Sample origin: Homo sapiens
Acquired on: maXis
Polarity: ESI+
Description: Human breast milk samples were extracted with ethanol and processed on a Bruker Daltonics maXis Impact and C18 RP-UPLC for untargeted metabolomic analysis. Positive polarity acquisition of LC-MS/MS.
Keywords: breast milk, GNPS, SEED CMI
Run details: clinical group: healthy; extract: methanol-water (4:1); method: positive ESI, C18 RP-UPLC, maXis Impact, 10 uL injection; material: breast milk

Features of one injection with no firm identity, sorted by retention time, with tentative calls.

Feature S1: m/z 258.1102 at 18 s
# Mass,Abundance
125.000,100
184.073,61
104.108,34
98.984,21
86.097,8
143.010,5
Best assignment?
Composition C8H21NO6P+; not identified further. Class: Glycerophospholipids. This scan alone may not settle the call. Confidence 0.98.
Peak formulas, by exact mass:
- 125.000 = C2H6O4P+
- 104.108 = C5H14NO+
- 86.097 = C5H12N+

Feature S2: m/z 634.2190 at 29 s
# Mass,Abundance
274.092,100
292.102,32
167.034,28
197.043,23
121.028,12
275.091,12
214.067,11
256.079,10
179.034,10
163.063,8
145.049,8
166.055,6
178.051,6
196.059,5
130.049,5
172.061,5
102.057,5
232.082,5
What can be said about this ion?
Tentatively Glycan 3'-Sialyllactose, CC(=O)NC1C(O)CC(OC2C(O)C(CO)OC(OC3C(CO)OC(O)C(O)C3O)C2O)(C(=O)O)OC1C(O)C(O)CO or a related isomer (C23H39NO19, [M+H]+). Class: Organooxygen compounds. Confidence 0.52.
Candidates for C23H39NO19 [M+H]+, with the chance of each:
- Glycan 3'-Sialyllactose, CC(=O)NC1C(O)CC(OC2C(O)C(CO)OC(OC3C(CO)OC(O)C(O)C3O)C2O)(C(=O)O)OC1C(O)C(O)CO (0.52)
- Glycan 6'-Sialyllactose, CC(=O)NC1C(O)CC(OCC2OC(OC3C(CO)OC(O)C(O)C3O)C(O)C(O)C2O)(C(=O)O)OC1C(O)C(O)CO (0.13)
- 3'-Sialyllactose, CC(=O)NC1C(O)CC(OC2C(O)C(CO)OC(OC(C(O)CO)C(O)C(O)C=O)C2O)(C(=O)O)OC1C(O)C(O)CO (0.12)
- CC(=O)NC1C(O)CC(OCC2OC(OC(C(O)CO)C(O)C(O)C=O)C(O)C(O)C2O)(C(=O)O)OC1C(O)C(O)CO (0.06)
- CC(=O)NC1C(O)CC(OCC2OC(O)C(O)C(O)C2OC2OC(CO)C(O)C(O)C2O)(C(=O)O)OC1C(O)C(O)CO (0.03)
- other (0.14)
Peak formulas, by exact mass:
- 274.092 = C11H16NO7+
- 232.082 = C9H14NO6+
- 179.034 = C9H7O4+
- 178.051 = C9H8NO3+
- 172.061 = C7H10NO4+
- 167.034 = C8H7O4+

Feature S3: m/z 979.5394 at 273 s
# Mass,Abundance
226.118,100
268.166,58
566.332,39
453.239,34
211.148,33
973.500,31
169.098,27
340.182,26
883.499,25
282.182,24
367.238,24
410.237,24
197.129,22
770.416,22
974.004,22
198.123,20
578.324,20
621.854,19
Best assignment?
By mass alone: 169.098 C8H13N2O2+.

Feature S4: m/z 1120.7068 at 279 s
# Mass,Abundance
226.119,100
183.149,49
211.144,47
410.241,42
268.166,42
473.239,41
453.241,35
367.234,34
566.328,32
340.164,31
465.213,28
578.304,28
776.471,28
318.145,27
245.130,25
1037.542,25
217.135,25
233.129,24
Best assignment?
No annotation.

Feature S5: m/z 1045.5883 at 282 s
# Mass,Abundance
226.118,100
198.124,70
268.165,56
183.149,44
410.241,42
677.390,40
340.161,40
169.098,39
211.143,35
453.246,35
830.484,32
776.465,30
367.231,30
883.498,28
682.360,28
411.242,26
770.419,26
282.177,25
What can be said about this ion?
By mass alone: 169.098 C8H13N2O2+.

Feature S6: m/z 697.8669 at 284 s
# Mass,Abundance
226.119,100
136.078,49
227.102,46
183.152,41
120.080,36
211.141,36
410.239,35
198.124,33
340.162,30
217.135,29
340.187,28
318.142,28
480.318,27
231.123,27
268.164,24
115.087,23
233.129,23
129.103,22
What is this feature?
By mass alone: 129.103 C6H13N2O+, 115.087 C5H11N2O+.

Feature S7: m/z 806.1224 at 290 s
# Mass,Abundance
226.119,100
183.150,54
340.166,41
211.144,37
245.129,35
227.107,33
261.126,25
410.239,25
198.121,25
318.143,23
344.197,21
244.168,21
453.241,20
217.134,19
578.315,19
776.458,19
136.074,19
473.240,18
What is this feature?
No annotation.

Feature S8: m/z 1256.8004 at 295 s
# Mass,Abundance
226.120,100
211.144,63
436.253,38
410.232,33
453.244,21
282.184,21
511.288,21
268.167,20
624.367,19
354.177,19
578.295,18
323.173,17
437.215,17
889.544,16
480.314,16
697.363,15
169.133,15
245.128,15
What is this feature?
Tentatively CC=CCC(C)C(O)C1C(=O)NC(CCO)C(=O)N(C)CC(=O)N(C)C(CC(C)C)C(=O)NC(C(C)C)C(=O)N(C)C(CC(C)C)C(=O)NC(C)C(=O)NC(C)C(=O)N(C)C(CC(C)C)C(=O)N(C)C(CC(C)C)C(=O)N(C)C(C(C)C)C(=O)N1C or a related isomer (C62H111N11O13, [M+K]+). Class: Peptidomimetics. Confidence 0.52.
Peak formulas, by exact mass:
- 282.184 = C14H29KNO2+
- 268.167 = C13H22N3O3+
- 226.120 = C10H16N3O3+
- 211.144 = C9H17N5O+•

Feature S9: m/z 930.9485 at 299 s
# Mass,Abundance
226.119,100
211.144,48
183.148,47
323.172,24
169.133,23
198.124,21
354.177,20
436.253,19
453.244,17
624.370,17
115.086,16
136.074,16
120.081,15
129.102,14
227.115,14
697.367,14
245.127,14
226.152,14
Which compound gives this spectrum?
By mass alone: 120.081 C8H10N+.

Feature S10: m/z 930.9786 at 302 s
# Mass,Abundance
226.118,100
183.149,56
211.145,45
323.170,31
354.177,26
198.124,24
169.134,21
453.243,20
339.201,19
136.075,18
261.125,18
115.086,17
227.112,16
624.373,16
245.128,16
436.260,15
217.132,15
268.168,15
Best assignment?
By mass alone: 169.134 C9H17N2O+, 115.086 C5H11N2O+.

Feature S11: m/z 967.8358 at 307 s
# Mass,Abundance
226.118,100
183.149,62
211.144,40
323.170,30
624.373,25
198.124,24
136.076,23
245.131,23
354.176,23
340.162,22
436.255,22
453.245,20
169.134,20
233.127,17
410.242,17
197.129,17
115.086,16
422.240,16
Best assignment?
By mass alone: 169.134 C9H17N2O+.

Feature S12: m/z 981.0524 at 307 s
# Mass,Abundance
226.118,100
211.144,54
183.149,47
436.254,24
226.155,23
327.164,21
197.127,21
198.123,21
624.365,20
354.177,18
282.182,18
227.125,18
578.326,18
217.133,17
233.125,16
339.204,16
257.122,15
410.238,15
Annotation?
Unassigned.

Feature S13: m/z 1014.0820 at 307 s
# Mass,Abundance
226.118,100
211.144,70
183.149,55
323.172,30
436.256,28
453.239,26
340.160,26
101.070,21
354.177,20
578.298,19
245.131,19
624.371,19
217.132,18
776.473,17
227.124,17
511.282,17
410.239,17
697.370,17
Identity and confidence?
No confident match or formula.

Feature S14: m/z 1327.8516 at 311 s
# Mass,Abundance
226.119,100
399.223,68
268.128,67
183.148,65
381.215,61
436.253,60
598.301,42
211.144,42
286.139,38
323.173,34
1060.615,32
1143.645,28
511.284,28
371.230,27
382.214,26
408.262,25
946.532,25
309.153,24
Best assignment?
No confident match or formula.

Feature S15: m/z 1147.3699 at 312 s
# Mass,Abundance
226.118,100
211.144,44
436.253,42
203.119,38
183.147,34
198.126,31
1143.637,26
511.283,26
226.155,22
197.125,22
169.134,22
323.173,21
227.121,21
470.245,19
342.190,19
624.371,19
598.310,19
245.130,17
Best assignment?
Not annotated.
